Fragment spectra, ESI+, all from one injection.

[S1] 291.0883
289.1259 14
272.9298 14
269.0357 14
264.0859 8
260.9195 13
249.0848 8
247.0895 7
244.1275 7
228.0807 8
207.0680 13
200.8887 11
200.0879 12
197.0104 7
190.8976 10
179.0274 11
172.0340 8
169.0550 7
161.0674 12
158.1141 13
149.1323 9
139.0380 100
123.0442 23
Likely formula C15H14O6 ([M+H]+, ion C15H15O6+). Retention 2.0 min.

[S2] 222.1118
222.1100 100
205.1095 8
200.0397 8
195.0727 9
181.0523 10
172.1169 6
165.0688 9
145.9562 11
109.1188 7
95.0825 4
Composition C10H17NNaO3+; not identified further. This ion alone may not settle the call. Retention 2.1 min.

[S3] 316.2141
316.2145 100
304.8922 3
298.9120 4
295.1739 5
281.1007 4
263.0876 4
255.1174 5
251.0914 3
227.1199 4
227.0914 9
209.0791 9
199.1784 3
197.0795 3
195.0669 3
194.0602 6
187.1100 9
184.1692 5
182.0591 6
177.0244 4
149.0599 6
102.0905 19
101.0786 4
Ion formula probably C16H30NO5+. A better scan would help confirm this. Retention 2.2 min.

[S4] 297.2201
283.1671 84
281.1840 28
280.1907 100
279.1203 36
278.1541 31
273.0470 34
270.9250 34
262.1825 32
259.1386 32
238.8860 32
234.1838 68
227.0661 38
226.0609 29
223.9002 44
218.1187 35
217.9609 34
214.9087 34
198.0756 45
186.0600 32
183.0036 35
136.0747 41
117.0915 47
Ion formula probably C16H29N2O3+. A better scan would help confirm this. Retention 2.2 min.

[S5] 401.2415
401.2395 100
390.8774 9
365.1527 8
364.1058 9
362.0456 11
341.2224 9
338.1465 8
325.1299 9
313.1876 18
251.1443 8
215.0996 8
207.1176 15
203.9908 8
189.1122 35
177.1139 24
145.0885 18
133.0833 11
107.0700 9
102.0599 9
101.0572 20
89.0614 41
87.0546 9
Composition C17H37O10+; not identified further. A better scan would help confirm this. Retention 2.4 min.

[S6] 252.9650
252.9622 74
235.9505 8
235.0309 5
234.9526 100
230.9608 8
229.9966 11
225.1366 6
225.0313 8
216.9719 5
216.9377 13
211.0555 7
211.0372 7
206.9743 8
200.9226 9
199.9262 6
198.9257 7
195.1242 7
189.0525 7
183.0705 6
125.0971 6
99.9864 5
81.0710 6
Likely inorganic or metal-containing ion. A better scan would help confirm this. Confidence 0.77. Retention 2.2 min.

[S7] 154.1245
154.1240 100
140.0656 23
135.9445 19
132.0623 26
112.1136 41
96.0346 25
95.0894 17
Ion formula probably C9H16NO+. Possibly formed in the source. Retention 2.1 min.

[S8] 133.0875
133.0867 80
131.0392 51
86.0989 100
Ion formula probably C6H13O3+. A better scan would help confirm this. Retention 1.8 min.

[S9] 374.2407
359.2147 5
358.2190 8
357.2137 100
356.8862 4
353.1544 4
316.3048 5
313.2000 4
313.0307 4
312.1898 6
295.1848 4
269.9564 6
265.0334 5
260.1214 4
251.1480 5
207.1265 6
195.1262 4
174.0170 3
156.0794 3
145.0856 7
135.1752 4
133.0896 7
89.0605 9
Formula candidates: C19H33N3NaO3+ (64% of fragment height). Precursor loses NH3 to 357.2137. Low-mass fragments fit 89.0605 C4H9O2+. Retention 2.2 min.

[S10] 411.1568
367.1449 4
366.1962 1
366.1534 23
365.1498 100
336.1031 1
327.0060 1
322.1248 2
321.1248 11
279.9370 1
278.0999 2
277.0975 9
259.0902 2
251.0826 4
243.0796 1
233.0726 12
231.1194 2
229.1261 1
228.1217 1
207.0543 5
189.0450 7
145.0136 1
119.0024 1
Formula candidates: C22H23N2O6+ (90% of fragment height); C19H27N2O6S+ (98% of fragment height). Top candidate: [M+H]+ of C22H22N2O6. Under C22H23N2O6+: main product ions: 365.1498 C21H21N2O4+, 321.1248 C19H17N2O3+, 277.0975 C17H13N2O2+, 233.0726 C15H9N2O+, 207.0543 C13H7N2O+. Precursor loses CH2O2 to 365.1498. Retention 2.3 min.

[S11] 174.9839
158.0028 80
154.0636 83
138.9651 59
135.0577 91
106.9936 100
Likely inorganic or metal-containing ion. A better scan would help confirm this. Confidence 0.58. Retention 1.9 min.

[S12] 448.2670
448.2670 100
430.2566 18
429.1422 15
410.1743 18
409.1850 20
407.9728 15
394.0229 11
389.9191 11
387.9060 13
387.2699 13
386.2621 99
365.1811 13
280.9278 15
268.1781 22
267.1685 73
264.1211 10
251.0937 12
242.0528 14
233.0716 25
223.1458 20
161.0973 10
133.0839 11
Formula candidates: C20H38N3O8+ (62% of fragment height). Precursor loses H2O to 430.2566. Retention 2.4 min.

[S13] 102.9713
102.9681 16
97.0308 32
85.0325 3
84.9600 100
Likely inorganic or metal-containing ion. A better scan would help confirm this. Confidence 0.78. Retention 1.9 min.

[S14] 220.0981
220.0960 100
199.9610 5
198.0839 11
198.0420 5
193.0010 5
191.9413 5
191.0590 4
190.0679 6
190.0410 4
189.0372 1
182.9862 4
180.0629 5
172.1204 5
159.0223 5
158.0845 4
Ion formula probably C12H14NO3+. A better scan would help confirm this. Retention 2.4 min.

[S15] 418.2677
418.2636 14 C17H40NO10+ (precursor)
415.1724 3
403.2432 3
402.2405 14
401.2394 100 C17H37O10+ (loss of NH3)
380.8693 4
375.0302 3
350.8739 3
349.9398 4
349.1954 4
343.9850 3
341.8870 3
284.8542 3
267.1100 3
223.1013 4
222.0778 3
210.1698 4
207.1308 3
151.0413 3
133.0849 17 C6H13O3+
125.0606 3
89.0563 6
Ion formula probably C17H40NO10+. This ion alone may not settle the call. Confidence 0.58. Retention 2.4 min.

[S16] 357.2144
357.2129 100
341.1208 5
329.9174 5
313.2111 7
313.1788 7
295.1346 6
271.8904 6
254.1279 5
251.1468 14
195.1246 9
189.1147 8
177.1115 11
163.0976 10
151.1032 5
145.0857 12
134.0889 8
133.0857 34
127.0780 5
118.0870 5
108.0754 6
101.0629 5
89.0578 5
Ion formula probably C15H33O9+. A better scan would help confirm this. Retention 2.2 min.

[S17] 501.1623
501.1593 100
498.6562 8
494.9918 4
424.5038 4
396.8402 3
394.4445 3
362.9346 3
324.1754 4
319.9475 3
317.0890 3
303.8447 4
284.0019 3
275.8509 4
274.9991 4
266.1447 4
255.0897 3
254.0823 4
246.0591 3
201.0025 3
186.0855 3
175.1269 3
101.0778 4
Ion formula probably C20H30NaO13+. This ion alone may not settle the call. Retention 2.3 min.

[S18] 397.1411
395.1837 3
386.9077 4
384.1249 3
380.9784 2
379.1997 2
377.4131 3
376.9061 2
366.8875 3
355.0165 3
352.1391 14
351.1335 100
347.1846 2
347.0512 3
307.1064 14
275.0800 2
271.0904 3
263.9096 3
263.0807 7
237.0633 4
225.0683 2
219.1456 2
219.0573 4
Formula candidates: C21H21N2O6+ (61% of fragment height). Top candidate: [M+H]+ of C21H20N2O6. Under C21H21N2O6+: peaks explained: 351.1335 C20H19N2O4+, 307.1064 C18H15N2O3+, 263.0807 C16H11N2O2+. Precursor loses CH2O2 to 351.1335. Retention 2.0 min.

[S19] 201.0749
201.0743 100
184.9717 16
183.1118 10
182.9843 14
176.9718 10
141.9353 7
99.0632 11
Likely inorganic or metal-containing ion. A better scan would help confirm this. Confidence 0.75. Retention 1.9 min.

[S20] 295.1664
295.1650 100 C15H23N2O4+ (precursor)
293.0674 10
282.9952 10
277.1528 6 C15H21N2O3+ (loss of H2O)
277.0982 5
276.1136 6
274.7514 9
250.1588 5
249.1609 39 C14H21N2O2+ (loss of CH2O2)
249.1217 7 C13H17N2O3+ (loss of C2H6O)
248.9346 10
232.0944 5 C13H14NO3+ (loss of C2H9NO)
176.0727 8 C10H10NO2+
147.0754 4 C5H11N2O3+
115.1108 12 C7H15O+
109.0756 7 C6H9N2+
97.0686 9
90.9840 9
Tentatively H-Tyr-Leu-OH, CC(C)CC(NC(=O)C(N)Cc1ccc(O)cc1)C(=O)O or a related isomer (C15H22N2O4, [M+H]+). A better scan would help confirm this. Confidence 0.50. Retention 2.0 min.
Chance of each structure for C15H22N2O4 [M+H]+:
- H-Tyr-Leu-OH, CC(C)CC(NC(=O)C(N)Cc1ccc(O)cc1)C(=O)O, p=10%
- not listed, p=90%

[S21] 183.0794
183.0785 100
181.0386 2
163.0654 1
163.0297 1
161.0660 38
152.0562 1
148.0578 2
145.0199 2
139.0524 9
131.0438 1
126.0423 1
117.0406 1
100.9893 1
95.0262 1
Likely inorganic or metal-containing ion. A better scan would help confirm this. Confidence 0.64. Retention 2.3 min.

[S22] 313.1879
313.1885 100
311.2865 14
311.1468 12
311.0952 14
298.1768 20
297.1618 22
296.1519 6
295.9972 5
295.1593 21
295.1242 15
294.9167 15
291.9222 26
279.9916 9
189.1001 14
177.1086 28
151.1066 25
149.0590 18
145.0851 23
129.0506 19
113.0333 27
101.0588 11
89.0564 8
Ion formula probably C13H29O8+. A better scan would help confirm this. Some main peaks are unassigned, so the spectrum may be mixed. Retention 1.9 min.

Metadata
Source: Homo sapiens
Mass spectrometer: maXis
Run details: material: facial skin swab; extract: ethanol-water 1:1; method: C18 reverse phase, ESI positive, maXis; clinical group: healthy
Dataset: Shiseido skin samples
